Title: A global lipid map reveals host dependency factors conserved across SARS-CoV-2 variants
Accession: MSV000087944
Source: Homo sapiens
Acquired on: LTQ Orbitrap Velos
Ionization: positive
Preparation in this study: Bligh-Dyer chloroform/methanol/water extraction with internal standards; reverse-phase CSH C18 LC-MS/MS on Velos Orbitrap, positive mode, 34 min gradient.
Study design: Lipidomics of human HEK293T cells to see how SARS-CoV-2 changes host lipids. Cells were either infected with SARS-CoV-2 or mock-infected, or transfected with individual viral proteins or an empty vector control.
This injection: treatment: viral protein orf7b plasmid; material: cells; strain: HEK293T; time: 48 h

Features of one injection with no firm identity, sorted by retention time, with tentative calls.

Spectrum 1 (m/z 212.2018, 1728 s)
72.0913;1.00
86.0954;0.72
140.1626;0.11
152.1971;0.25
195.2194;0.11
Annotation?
Tentative composition C13H26NO+. Some main peaks are unassigned, so the spectrum may be mixed.

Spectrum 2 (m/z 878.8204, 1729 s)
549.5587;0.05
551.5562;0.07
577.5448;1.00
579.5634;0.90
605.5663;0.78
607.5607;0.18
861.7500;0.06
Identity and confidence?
Tentative composition C55H108NO6+.

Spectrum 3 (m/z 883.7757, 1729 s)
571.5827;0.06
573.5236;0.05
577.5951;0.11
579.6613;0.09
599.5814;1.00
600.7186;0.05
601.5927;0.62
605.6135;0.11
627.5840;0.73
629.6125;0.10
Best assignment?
Composition C55H104NaO6+; not identified further. This scan alone may not settle the call.

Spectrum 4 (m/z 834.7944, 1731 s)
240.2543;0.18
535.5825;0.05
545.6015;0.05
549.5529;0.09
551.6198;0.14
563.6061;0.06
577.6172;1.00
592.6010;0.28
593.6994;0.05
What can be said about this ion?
Tentative composition C53H104NO5+. Confidence 0.83.
Assigned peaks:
535.5825 C37H75O+

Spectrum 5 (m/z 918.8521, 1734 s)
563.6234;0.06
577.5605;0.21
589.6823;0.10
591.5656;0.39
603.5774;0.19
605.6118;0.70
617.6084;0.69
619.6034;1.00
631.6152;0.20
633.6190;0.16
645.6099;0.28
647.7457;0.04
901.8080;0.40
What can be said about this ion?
Tentative composition C58H112NO6+.

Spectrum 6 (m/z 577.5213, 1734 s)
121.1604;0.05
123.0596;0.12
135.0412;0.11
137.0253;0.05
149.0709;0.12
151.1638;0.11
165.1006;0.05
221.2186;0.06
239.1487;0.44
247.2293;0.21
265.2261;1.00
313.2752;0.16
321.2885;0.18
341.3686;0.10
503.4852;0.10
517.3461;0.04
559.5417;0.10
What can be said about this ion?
Tentative composition C37H69O4+. Some main peaks are unassigned, so the spectrum may be mixed.

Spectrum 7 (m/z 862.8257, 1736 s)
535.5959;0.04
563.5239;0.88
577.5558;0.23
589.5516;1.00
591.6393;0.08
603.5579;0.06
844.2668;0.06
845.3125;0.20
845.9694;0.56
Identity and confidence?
Tentative composition C55H108NO5+.

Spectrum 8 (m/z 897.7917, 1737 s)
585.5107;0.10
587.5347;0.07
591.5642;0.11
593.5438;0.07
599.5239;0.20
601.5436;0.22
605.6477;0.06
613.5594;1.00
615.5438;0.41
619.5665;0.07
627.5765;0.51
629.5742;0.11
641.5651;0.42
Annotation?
Composition C56H106NaO6+; not identified further. Another ion of the same compound would help confirm this.

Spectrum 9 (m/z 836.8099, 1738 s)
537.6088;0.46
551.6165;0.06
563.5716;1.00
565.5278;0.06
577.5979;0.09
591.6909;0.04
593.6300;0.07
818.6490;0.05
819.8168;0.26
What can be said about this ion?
Tentative composition C53H106NO5+.

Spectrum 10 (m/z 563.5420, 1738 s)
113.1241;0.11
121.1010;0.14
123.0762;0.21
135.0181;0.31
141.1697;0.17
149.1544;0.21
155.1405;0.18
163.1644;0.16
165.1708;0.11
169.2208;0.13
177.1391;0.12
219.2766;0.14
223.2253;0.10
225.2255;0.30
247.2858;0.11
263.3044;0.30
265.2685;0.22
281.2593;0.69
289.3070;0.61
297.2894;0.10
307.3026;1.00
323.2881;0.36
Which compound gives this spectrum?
Tentative composition C37H71O3+. Some main peaks are unassigned, so the spectrum may be mixed.

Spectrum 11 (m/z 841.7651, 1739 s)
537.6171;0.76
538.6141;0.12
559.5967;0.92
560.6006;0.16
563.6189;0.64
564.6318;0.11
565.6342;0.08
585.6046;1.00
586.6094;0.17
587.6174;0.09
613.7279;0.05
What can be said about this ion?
Composition C53H102NaO5+; not identified further. Another ion of the same compound would help confirm this.

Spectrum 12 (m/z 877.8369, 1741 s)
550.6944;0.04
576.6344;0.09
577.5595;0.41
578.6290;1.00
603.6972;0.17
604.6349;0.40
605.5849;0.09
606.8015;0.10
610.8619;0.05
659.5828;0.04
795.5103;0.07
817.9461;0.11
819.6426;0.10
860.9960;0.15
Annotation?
Tentative composition C55H109N2O5+. This scan alone may not settle the call.

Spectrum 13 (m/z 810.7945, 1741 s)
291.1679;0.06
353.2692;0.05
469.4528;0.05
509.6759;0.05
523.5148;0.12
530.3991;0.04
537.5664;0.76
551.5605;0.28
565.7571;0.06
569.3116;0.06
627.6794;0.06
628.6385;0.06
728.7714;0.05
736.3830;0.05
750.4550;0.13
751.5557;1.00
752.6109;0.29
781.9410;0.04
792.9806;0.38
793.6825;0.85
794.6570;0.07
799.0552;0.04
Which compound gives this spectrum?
Tentative composition C51H104NO5+. This scan alone may not settle the call. Some main peaks are unassigned, so the spectrum may be mixed.

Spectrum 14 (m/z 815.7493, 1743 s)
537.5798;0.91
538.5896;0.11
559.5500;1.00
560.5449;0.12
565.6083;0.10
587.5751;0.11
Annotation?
Tentative composition C51H100NaO5+. Another ion of the same compound would help confirm this.

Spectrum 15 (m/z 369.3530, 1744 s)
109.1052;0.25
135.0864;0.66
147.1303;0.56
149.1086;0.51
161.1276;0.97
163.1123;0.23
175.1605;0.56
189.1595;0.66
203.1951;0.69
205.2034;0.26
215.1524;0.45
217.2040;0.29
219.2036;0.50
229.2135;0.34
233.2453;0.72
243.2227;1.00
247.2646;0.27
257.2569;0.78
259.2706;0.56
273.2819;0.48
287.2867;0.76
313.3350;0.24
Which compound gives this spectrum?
Composition C27H45+; not identified further. This scan alone may not settle the call. Some main peaks are unassigned, so the spectrum may be mixed.
